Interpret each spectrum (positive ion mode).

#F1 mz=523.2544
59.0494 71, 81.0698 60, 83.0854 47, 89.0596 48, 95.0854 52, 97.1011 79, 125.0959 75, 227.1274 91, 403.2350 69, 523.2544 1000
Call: Fragments with one fitting formula: 125.0959 C8H13O+, 97.1011 C7H13+, 95.0854 C7H11+, 89.0596 C4H9O2+, 83.0854 C6H11+, 81.0698 C6H9+, 59.0494 C3H7O+. Formula candidates: C28H35N4O6+ (score 0.26, explains 100%); C27H39O10+ (score 0.11, explains 94%). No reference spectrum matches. tR 7.5 min.

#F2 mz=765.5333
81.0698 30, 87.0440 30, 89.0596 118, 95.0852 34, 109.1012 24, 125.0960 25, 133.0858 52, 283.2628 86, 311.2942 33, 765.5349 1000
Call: Fragments with one fitting formula: 133.0858 C6H13O3+, 125.0960 C8H13O+, 109.1012 C8H13+, 95.0852 C7H11+, 89.0596 C4H9O2+, 87.0440 C4H7O2+, 81.0698 C6H9+. Formula: undetermined. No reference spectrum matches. tR 7.9 min.

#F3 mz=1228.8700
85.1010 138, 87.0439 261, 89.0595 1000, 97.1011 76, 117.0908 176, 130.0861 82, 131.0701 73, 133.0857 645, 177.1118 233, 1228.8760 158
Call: C60H126NO23+; most likely C60H122O23 as [M+NH4]+. No structure assigned. Confidence 0.75. tR 8.4 min.
Annotated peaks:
- m/z 1228.8760 C60H126NO23+ precursor
- m/z 177.1118 C8H17O4+
- m/z 133.0857 C6H13O3+
- m/z 131.0701 C6H11O3+
- m/z 117.0908 C6H13O2+
- m/z 97.1011 C7H13+
- m/z 89.0595 C4H9O2+
- m/z 87.0439 C4H7O2+
- m/z 85.1010 C6H13+
Ranked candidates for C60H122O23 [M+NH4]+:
- 0.34 CCCCCCCCCCCCCCCCOCCOCCOCCOCCOCCOCCOCCOCCOCCOCCOCCOCCOCCOCCOCCOCCOCCOCCOCCOCCOCCOCCO
- 0.03 CCCCCCCCCCCCCCC(C)OCCOCCOCCOCCOCCOCCOCCOCCOCCOCCOCCOCCOCCOCCOCCOCCOCCOCCOCCOCCOCCOCCO (in silico)
- 0.63 not listed

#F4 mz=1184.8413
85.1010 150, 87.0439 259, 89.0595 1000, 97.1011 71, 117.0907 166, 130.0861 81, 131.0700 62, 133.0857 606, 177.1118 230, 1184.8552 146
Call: C58H122NO22+; most likely C58H118O22 as [M+NH4]+. No structure assigned. Confidence 0.75. tR 8.4 min.
Annotated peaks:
- m/z 1184.8552 C58H122NO22+ precursor
- m/z 177.1118 C8H17O4+
- m/z 133.0857 C6H13O3+
- m/z 131.0700 C6H11O3+
- m/z 117.0907 C6H13O2+
- m/z 97.1011 C7H13+
- m/z 89.0595 C4H9O2+
- m/z 87.0439 C4H7O2+
- m/z 85.1010 C6H13+
Ranked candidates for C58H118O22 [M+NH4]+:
- 0.21 CCCCCCCCCCCCCCCCOCCOCCOCCOCCOCCOCCOCCOCCOCCOCCOCCOCCOCCOCCOCCOCCOCCOCCOCCOCCOCCO
- 0.79 not listed

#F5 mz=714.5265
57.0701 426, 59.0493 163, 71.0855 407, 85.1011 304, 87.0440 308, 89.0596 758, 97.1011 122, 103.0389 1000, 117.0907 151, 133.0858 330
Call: Fragments with one fitting formula: 133.0858 C6H13O3+, 117.0907 C6H13O2+, 103.0389 C4H7O3+, 97.1011 C7H13+, 89.0596 C4H9O2+, 87.0440 C4H7O2+, 85.1011 C6H13+, 71.0855 C5H11+, 59.0493 C3H7O+, 57.0701 C4H9+. Formula candidates: C36H77NO10P+ (score 0.20, explains 100%). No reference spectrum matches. tR 8.6 min.

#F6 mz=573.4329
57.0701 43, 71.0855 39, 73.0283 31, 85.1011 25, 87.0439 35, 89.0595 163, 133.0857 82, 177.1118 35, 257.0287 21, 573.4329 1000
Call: [M+Na]+ of C30H62O8; a weak lead is CCCCCCCCCCCCCCCCOCCOCCOCCOCCOCCOCCOCCO or something close to it. Likely class: Organooxygen compounds. Another ion of the same compound would help confirm this. Confidence 0.56. tR 8.8 min.
Annotated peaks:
- m/z 573.4329 C30H62NaO8+ precursor
- m/z 87.0439 C4H7O2+
- m/z 85.1011 C6H13+
- m/z 73.0283 C3H5O2+
- m/z 71.0855 C5H11+
- m/z 57.0701 C4H9+

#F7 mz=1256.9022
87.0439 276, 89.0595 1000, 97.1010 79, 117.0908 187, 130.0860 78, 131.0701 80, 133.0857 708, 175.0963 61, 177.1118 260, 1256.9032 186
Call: C62H130NO23+; most likely C62H126O23 as [M+NH4]+. No structure assigned. Confidence 0.72. tR 9.0 min.
Annotated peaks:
- m/z 1256.9032 C62H130NO23+ precursor
- m/z 177.1118 C8H17O4+
- m/z 175.0963 C8H15O4+
- m/z 133.0857 C6H13O3+
- m/z 131.0701 C6H11O3+
- m/z 117.0908 C6H13O2+
- m/z 97.1010 C7H13+
- m/z 89.0595 C4H9O2+
- m/z 87.0439 C4H7O2+
Ranked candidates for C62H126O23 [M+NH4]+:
- 0.41 CCCCCCCCCCCCCCCCCCOCCOCCOCCOCCOCCOCCOCCOCCOCCOCCOCCOCCOCCOCCOCCOCCOCCOCCOCCOCCOCCOCCO
- 0.59 not listed

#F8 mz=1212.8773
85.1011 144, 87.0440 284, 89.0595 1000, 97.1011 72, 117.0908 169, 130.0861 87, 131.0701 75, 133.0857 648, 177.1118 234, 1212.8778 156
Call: C60H126NO22+; most likely C60H122O22 as [M+NH4]+. No structure assigned. Confidence 0.81. tR 9.0 min.
Annotated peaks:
- m/z 1212.8778 C60H126NO22+ precursor
- m/z 177.1118 C8H17O4+
- m/z 133.0857 C6H13O3+
- m/z 131.0701 C6H11O3+
- m/z 117.0908 C6H13O2+
- m/z 97.1011 C7H13+
- m/z 89.0595 C4H9O2+
- m/z 87.0440 C4H7O2+
- m/z 85.1011 C6H13+
Ranked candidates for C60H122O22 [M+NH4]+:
- 0.42 CCCCCCCCCCCCCCCCCCOCCOCCOCCOCCOCCOCCOCCOCCOCCOCCOCCOCCOCCOCCOCCOCCOCCOCCOCCOCCOCCO
- 0.58 not listed

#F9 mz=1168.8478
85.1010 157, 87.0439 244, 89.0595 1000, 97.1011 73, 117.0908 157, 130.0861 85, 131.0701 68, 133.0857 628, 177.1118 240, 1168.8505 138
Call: [M+NH4]+ of C58H118O21; a weak lead is CCCCCCCCCCCCCCCCCCOCCOCCOCCOCCOCCOCCOCCOCCOCCOCCOCCOCCOCCOCCOCCOCCOCCOCCOCCOCCO or something close to it. Confidence 0.53. tR 9.1 min.
Annotated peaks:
- m/z 1168.8505 C58H122NO21+ precursor
- m/z 177.1118 C8H17O4+
- m/z 133.0857 C6H13O3+
- m/z 131.0701 C6H11O3+
- m/z 117.0908 C6H13O2+
- m/z 97.1011 C7H13+
- m/z 89.0595 C4H9O2+
- m/z 87.0439 C4H7O2+
- m/z 85.1010 C6H13+
Ranked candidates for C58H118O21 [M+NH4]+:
- 0.53 CCCCCCCCCCCCCCCCCCOCCOCCOCCOCCOCCOCCOCCOCCOCCOCCOCCOCCOCCOCCOCCOCCOCCOCCOCCOCCO
- 0.47 not listed

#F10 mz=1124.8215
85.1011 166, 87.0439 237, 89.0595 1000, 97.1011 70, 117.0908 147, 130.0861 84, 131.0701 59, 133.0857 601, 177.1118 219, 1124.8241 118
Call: [M+NH4]+ of C56H114O20; a weak lead is CCCCCCCCCCCCCCCCCCOCCOCCOCCOCCOCCOCCOCCOCCOCCOCCOCCOCCOCCOCCOCCOCCOCCOCCOCCO or something close to it. Confidence 0.51. tR 9.1 min.
Annotated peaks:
- m/z 1124.8241 C56H118NO20+ precursor
- m/z 177.1118 C8H17O4+
- m/z 133.0857 C6H13O3+
- m/z 131.0701 C6H11O3+
- m/z 117.0908 C6H13O2+
- m/z 97.1011 C7H13+
- m/z 89.0595 C4H9O2+
- m/z 87.0439 C4H7O2+
- m/z 85.1011 C6H13+
Ranked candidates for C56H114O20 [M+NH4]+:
- 0.41 CCCCCCCCCCCCCCCCCCOCCOCCOCCOCCOCCOCCOCCOCCOCCOCCOCCOCCOCCOCCOCCOCCOCCOCCOCCO
- 0.59 not listed

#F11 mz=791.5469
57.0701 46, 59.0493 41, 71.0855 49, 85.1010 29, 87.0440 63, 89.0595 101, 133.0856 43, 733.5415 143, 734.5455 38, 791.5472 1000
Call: [M+Na]+ of C40H80O13; a weak lead is CCCCCCCCCCCCCCCCCCOCCOCCOCCOCCOCCOCCOCCOCCOCCOCCOCC(=O)O or something close to it. Another ion of the same compound would help confirm this. Confidence 0.60. tR 9.2 min.
Annotated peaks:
- m/z 791.5472 C40H80NaO13+ precursor
- m/z 733.5415 C38H78NaO11+ (loss of C2H2O2)
- m/z 133.0856 C6H13O3+
- m/z 89.0595 C4H9O2+
- m/z 87.0440 C4H7O2+
- m/z 85.1010 C6H13+
- m/z 71.0855 C5H11+
- m/z 59.0493 C3H7O+
- m/z 57.0701 C4H9+

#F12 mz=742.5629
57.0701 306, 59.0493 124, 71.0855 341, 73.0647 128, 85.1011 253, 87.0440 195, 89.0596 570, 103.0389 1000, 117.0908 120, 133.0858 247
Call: [M+NH4]+ of C38H76O12; a weak lead is CCCCCCCCCCCCCCCCCCOCCOCCOCCOCCOCCOCCOCCOCCOCCOCC(=O)O or something close to it. Likely class: Carboxylic acids and derivatives. Confidence 0.55. tR 9.2 min.
Annotated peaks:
- m/z 133.0858 C6H13O3+
- m/z 117.0908 C6H13O2+
- m/z 103.0389 C4H7O3+
- m/z 89.0596 C4H9O2+
- m/z 87.0440 C4H7O2+
- m/z 85.1011 C6H13+
- m/z 73.0647 C4H9O+
- m/z 71.0855 C5H11+
- m/z 59.0493 C3H7O+
- m/z 57.0701 C4H9+
Ranked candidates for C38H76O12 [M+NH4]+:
- 0.55 CCCCCCCCCCCCCCCCCCOCCOCCOCCOCCOCCOCCOCCOCCOCCOCC(=O)O
- 0.45 not listed

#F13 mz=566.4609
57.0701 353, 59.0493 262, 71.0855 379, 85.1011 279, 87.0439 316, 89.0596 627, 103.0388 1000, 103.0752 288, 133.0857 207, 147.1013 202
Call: C30H64NO8+; most likely C30H60O8 as [M+NH4]+. No structure assigned. Confidence 0.87. tR 9.3 min.
Annotated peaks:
- m/z 147.1013 C7H15O3+
- m/z 103.0752 C5H11O2+
- m/z 103.0388 C4H7O3+
- m/z 87.0439 C4H7O2+
- m/z 85.1011 C6H13+
- m/z 71.0855 C5H11+
- m/z 59.0493 C3H7O+
- m/z 57.0701 C4H9+
Ranked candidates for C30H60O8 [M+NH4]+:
- 0.44 CCCCCCCCCCCCCCCCCCOCCOCCOCCOCCOCCOCC(=O)O
- 0.09 CC(C)CCCCCCCCCCCCCCCOCCOCCOCCOCCOCCOCC(=O)O
- 0.47 not listed

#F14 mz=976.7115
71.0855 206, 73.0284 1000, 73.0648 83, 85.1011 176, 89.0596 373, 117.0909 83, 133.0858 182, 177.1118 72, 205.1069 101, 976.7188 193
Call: Fragments with one fitting formula: 133.0858 C6H13O3+, 117.0909 C6H13O2+, 89.0596 C4H9O2+, 85.1011 C6H13+, 73.0648 C4H9O+, 73.0284 C3H5O2+, 71.0855 C5H11+. Formula: undetermined. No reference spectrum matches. tR 9.4 min.

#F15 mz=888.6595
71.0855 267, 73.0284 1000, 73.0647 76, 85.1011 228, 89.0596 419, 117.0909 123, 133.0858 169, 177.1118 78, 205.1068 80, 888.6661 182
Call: Fragments with one fitting formula: 133.0858 C6H13O3+, 117.0909 C6H13O2+, 89.0596 C4H9O2+, 85.1011 C6H13+, 73.0647 C4H9O+, 73.0284 C3H5O2+, 71.0855 C5H11+. Formula: undetermined. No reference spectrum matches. tR 9.5 min.

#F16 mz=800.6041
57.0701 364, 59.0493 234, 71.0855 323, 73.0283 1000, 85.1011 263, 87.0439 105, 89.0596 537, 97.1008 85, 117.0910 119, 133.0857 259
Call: Fragments with one fitting formula: 133.0857 C6H13O3+, 117.0910 C6H13O2+, 97.1008 C7H13+, 89.0596 C4H9O2+, 87.0439 C4H7O2+, 85.1011 C6H13+, 73.0283 C3H5O2+, 71.0855 C5H11+, 59.0493 C3H7O+, 57.0701 C4H9+. Formula: undetermined. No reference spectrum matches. tR 9.6 min.

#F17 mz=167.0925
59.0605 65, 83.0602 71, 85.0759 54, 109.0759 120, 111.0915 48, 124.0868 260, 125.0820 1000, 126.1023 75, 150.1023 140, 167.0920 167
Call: C7H11N4O+; most likely C7H10N4O as [M+H]+. No structure assigned. Likely class: Organonitrogen compounds. Confidence 0.90. tR 10.3 min.
Annotated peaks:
- m/z 167.0920 C7H11N4O+ precursor
- m/z 125.0820 C5H9N4+ (loss of C2H2O)
- m/z 124.0868 C6H10N3+ (loss of HNCO)
- m/z 111.0915 C6H11N2+ (loss of CN2O)
- m/z 109.0759 C6H9N2+ (loss of CH2N2O)
- m/z 85.0759 C4H9N2+ (loss of C3H2N2O)
- m/z 83.0602 C4H7N2+ (loss of C3H4N2O)
- m/z 59.0605 C2H7N2+
Ranked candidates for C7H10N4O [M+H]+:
- 0.09 CC(=O)Nc1nc(C)nc(C)n1 (in silico)
- 0.05 CC(=O)Nc1nnc(C)c(C)n1 (in silico)
- 0.04 N-(4-amino-2-methylpyrimidin-5-yl)acetamide, CC(=O)Nc1cnc(C)nc1N
- 0.82 not listed

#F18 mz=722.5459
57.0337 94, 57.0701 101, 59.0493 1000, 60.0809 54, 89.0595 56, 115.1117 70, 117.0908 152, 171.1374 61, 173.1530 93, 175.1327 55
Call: Fragments with one fitting formula: 173.1530 C10H21O2+, 171.1374 C10H19O2+, 117.0908 C6H13O2+, 115.1117 C7H15O+, 89.0595 C4H9O2+, 60.0809 C3H10N+, 59.0493 C3H7O+, 57.0701 C4H9+, 57.0337 C3H5O+. Formula candidates: C42H77NO6P+ (score 0.47, explains 97%). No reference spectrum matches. tR 10.4 min.

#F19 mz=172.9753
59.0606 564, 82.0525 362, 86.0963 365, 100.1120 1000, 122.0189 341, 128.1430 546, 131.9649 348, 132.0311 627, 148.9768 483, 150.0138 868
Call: Formula: undetermined. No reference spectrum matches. tR 12.1 min.

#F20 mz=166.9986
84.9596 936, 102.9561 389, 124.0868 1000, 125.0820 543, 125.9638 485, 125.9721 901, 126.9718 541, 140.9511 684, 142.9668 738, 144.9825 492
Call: Likely inorganic or metal-containing ion. Confidence 0.80. tR 12.1 min.

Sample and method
Source given for the study: built environment
Instrument: Q Exactive
Study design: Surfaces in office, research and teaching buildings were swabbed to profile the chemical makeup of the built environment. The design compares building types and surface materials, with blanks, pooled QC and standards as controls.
Setting: office building
Material: metal surface swab
Extract: 50% ethanol
Method: C18 positive ESI Q Exactive Plus
Surface location: WomensRestroom_DoorHandle
Data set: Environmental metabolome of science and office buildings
Tags: built environment
MassIVE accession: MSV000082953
